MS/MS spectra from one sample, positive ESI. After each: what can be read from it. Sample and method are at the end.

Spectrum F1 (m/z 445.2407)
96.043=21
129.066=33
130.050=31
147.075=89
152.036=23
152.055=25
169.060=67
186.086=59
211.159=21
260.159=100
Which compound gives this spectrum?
Low-mass fragments fit 130.050 C5H8NO3+. No formula scored well. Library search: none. Retention time: 2.1 min.

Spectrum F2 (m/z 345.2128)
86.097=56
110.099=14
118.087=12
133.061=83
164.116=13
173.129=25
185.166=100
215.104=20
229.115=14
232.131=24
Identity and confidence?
Low-mass fragments fit 118.087 C5H12NO2+, 86.097 C5H12N+. No formula scored well. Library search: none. Retention time: 2.2 min.

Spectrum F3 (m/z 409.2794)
100.074=13
136.075=20
165.053=24
171.149=26 <C9H19N2O+>
172.149=13
222.112=100 <C12H16NO3+>
223.116=30
293.184=30 <C16H25N2O3+>
294.186=17 <C20H24NO+>
391.268=13 <C21H35N4O3+ (H2O lost)>
Annotation?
Likely formula C21H36N4O4 ([M+H]+, ion C21H37N4O4+). A better scan would help confirm this. Retention time: 2.2 min.
Ranked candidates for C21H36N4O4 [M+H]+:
CC(=O)NCCCNCCCCNCCCNC(=O)CCc1ccc(O)c(O)c1 (in silico) 0.16
something else 0.84

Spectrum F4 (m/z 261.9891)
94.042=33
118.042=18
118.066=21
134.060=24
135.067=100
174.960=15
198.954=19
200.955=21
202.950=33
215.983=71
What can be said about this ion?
Losses from the precursor: CH2O2 to 215.983. Tentative formulas, best first: C9H10BrFNO2+ (score 0.09, explains 73%). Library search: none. Retention time: 2.3 min.

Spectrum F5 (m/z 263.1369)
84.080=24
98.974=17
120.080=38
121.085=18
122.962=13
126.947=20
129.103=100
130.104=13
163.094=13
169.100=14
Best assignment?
Low-mass fragments fit 84.080 C5H10N+. No formula scored well. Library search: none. Retention time: 2.4 min.

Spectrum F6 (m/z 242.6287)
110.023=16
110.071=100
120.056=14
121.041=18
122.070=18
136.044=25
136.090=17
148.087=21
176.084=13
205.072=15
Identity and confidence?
No formula scored well. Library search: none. Retention time: 2.4 min.

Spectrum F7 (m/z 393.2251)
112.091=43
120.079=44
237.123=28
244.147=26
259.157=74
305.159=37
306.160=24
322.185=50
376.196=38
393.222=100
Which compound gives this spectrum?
No formula scored well. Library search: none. Retention time: 2.5 min.

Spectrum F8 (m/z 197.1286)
84.082=18 <C5H10N+>
91.054=11 <C7H7+>
93.073=7
94.073=5
102.049=5
103.054=62 <C8H7+ (C2H10N2O2 lost)>
104.058=9
120.081=100
121.083=9
130.086=15 <C6H12NO2+ (C4H5N lost)>
Best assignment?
[M+NH4]+ of C10H13NO2; a weak lead is Methyl l-phenylalaninate, COC(=O)C(N)Cc1ccccc1 or something close to it. Retention time: 2.6 min.
Ranked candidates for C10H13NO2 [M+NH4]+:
Methyl l-phenylalaninate, COC(=O)C(N)Cc1ccccc1 0.41
N-(2-hydroxy-2-phenylethyl)acetamide, CC(=O)NCC(O)c1ccccc1 0.04
something else 0.55

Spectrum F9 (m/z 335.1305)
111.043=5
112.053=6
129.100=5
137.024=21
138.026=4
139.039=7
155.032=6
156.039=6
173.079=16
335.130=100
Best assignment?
Losses from the precursor: C6H10O5 to 173.079. No formula scored well. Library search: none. Retention time: 2.7 min.

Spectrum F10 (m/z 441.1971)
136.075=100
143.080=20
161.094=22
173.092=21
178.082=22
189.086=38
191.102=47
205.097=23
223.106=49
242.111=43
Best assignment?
No formula scored well. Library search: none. Retention time: 2.7 min.

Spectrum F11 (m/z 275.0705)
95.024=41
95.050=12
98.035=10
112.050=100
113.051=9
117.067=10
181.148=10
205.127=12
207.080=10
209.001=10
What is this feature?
Low-mass fragments fit 95.050 C6H7O+. No formula scored well. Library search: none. Retention time: 2.7 min.

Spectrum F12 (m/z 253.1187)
84.082=10
91.054=15 <C7H7+>
103.055=9 <C8H7+>
107.047=16
110.084=9
120.081=100
128.049=10 <C9H6N+>
131.053=11
138.981=10
155.088=9
Which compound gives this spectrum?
Likely formula C12H16N2O4 ([M+H]+, ion C12H17N2O4+). Retention time: 2.8 min.

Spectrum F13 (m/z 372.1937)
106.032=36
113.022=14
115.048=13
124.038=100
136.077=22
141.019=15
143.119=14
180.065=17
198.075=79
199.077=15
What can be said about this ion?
Low-mass fragments fit 143.119 C7H15N2O+, 141.019 C6H5O4+. No formula scored well. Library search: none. Retention time: 2.8 min.

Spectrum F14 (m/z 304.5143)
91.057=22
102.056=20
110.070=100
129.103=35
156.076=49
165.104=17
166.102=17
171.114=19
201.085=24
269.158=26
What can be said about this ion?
Low-mass fragments fit 102.056 C4H8NO2+. No formula scored well. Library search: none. Retention time: 2.9 min.

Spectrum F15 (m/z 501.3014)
129.100=59
168.113=21 <C8H14N3O+>
169.099=14
186.124=31 <C8H16N3O2+>
208.108=14 <C10H14N3O2+>
215.140=100 <C10H19N2O3+>
269.158=15
287.173=32
316.188=29 <C14H26N3O5+>
501.304=50 <precursor>
Identity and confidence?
Likely formula C22H40N6O7 ([M+H]+, ion C22H41N6O7+). A better scan would help confirm this. Retention time: 3.0 min.

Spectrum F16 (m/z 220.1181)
86.035=16
95.050=16 <C6H7O+>
97.088=13
98.024=48 <C4H4NO2+>
113.084=14
120.078=24
124.075=100 <C7H10NO+ (C2H8O4 lost)>
125.081=44
202.109=17 <C9H16NO4+ (H2O lost)>
203.106=17
What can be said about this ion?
Ion formula probably C9H18NO5+. Retention time: 3.0 min.
Ranked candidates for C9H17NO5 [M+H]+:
pantothenic acid, CC(C)(CO)C(O)C(=O)NCCC(=O)O 0.36
Hyacinthacine c4, CC1C(O)C(O)C2C(O)C(O)C(CO)N12 0.07
Hyacinthacine c2, OCC1CC(O)C2C(O)C(O)C(CO)N12 0.05
something else 0.52

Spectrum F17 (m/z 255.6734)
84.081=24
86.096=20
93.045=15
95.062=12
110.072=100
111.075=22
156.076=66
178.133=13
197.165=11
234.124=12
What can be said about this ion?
No formula scored well. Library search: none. Retention time: 3.1 min.

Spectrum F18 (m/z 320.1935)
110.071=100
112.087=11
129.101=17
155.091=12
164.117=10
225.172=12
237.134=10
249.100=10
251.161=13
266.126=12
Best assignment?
No formula scored well. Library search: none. Retention time: 3.2 min.

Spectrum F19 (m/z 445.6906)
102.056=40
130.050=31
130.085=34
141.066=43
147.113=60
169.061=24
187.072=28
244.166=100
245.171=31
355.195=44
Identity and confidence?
Low-mass fragments fit 130.050 C5H8NO3+, 102.056 C4H8NO2+. No formula scored well. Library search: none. Retention time: 3.2 min.

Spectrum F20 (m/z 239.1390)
93.043=5
108.022=12
123.045=6 <C7H7O2+>
136.014=6
139.041=3
141.054=6 <C7H9O3+ (C5H10N2 lost)>
151.038=100 <C8H7O3+ (C4H12N2 lost)>
152.043=13
170.942=3
211.119=3
What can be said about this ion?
Ion formula probably C12H19N2O3+. Retention time: 3.2 min.

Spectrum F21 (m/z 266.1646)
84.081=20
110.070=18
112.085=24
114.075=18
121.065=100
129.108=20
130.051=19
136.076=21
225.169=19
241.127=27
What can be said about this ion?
Ion formula probably C17H20N3+. Some main peaks are unassigned, so the spectrum may be mixed. Retention time: 3.3 min.

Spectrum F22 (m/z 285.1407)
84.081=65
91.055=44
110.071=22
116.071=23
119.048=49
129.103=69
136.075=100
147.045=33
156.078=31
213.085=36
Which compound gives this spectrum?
Low-mass fragments fit 116.071 C5H10NO2+, 91.055 C7H7+, 84.081 C5H10N+. No formula scored well. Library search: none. Retention time: 3.3 min.

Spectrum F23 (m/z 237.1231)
84.081=9 <C5H10N+>
91.057=10
101.950=11
103.052=24
110.074=32
120.081=100
121.086=13
143.121=13
148.043=16
166.086=15 <C9H12NO2+ (C3H5NO lost)>
Annotation?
Likely formula C12H16N2O3 ([M+H]+, ion C12H17N2O3+). Likely class: Carboxylic acids and derivatives. Retention time: 3.3 min.
Ranked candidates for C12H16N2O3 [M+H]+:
beta-Ala-Phe, NCCC(=O)NC(Cc1ccccc1)C(=O)O 0.15
Ala-phe, CC(N)C(=O)NC(Cc1ccccc1)C(=O)O 0.05
something else 0.80

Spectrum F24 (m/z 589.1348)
97.028=52 <C5H5O2+>
112.050=34 <C4H6N3O+>
152.055=100 <C4H10NO5+>
153.056=8
181.048=9
188.068=9
211.056=9
226.082=13
309.032=9
478.088=19
Identity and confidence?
[M+H]+ of C19H25N8O12P; a weak lead is Nc1ccn(C2OC(COP(=O)(O)OC3C(CO)OC(n4cnc5c(=O)[nH]c(N)nc54)C3O)C(O)C2O)c(=O)n1 or something close to it. Retention time: 3.4 min.
Ranked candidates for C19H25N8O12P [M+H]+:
Nc1ccn(C2OC(COP(=O)(O)OC3C(CO)OC(n4cnc5c(=O)[nH]c(N)nc54)C3O)C(O)C2O)c(=O)n1 0.14
N=c1ccn(C2OC(CO)C(O)C2OP(=O)(O)OCC2OC(n3cnc4c(O)nc(=N)[nH]c43)C(O)C2O)c(O)n1 0.12
Nc1ccn(C2OC(CO)C(OP(=O)(O)OCC3OC(n4cnc5c(=O)[nH]c(N)nc54)C(O)C3O)C2O)c(=O)n1 0.06
something else 0.68

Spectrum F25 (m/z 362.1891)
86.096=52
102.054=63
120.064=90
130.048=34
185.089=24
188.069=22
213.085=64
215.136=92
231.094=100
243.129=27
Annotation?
Low-mass fragments fit 120.064 C4H10NO3+, 102.054 C4H8NO2+, 86.096 C5H12N+. No formula scored well. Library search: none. Retention time: 3.4 min.

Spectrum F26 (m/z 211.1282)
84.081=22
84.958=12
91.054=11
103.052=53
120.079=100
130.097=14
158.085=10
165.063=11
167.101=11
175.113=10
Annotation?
Low-mass fragments fit 91.054 C7H7+, 84.081 C5H10N+. No formula scored well. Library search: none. Retention time: 3.5 min.

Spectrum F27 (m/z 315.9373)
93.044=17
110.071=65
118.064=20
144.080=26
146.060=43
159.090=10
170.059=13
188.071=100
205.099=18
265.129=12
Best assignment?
No formula scored well. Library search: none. Retention time: 3.5 min.

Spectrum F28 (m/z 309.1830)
84.046=44 <C4H6NO+>
84.080=86 <C5H10N+>
112.087=100
115.086=55 <C5H11N2O+>
129.103=85
139.048=39
140.080=40
157.107=39
181.060=39 <C8H9N2O3+>
254.161=49
What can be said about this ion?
Ion formula probably C16H25N2O4+. The call may need more than this one scan. Retention time: 3.6 min.

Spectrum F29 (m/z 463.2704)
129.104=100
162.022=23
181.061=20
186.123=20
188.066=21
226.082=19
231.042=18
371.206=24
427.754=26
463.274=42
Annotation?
No formula scored well. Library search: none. Retention time: 3.6 min.

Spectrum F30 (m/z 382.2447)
84.046=8
86.097=21 <C5H12N+>
110.071=44 <C5H8N3+>
129.102=11
156.077=100 <C6H10N3O2+>
157.076=12 <C10H9N2+>
199.181=7 <C11H23N2O+>
223.150=7
251.150=10 <C12H19N4O2+>
269.161=28 <C12H21N4O3+>
What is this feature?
Ion formula probably C18H32N5O4+. Retention time: 3.6 min.
Ranked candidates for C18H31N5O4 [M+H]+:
CCC(C)C(N)C(=O)NC(C(=O)NC(Cc1cnc[nH]1)C(=O)O)C(C)CC 0.14
CCC(C)C(N)C(=O)NC(CC(C)C)C(=O)NC(Cc1cnc[nH]1)C(=O)O 0.11
CC(C)CC(N)C(=O)NC(CC(C)C)C(=O)NC(Cc1cnc[nH]1)C(=O)O 0.08
CCC(C)C(NC(=O)C(N)CC(C)C)C(=O)NC(Cc1cnc[nH]1)C(=O)O 0.04
something else 0.63

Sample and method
Organism or sample type: Solanum tuberosum
Mass spectrometer: maXis Impact
Method: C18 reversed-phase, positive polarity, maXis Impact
Material: potato tuber
Strain: Russet Burbank
Flesh color: White
Treatment: Baked
Dataset: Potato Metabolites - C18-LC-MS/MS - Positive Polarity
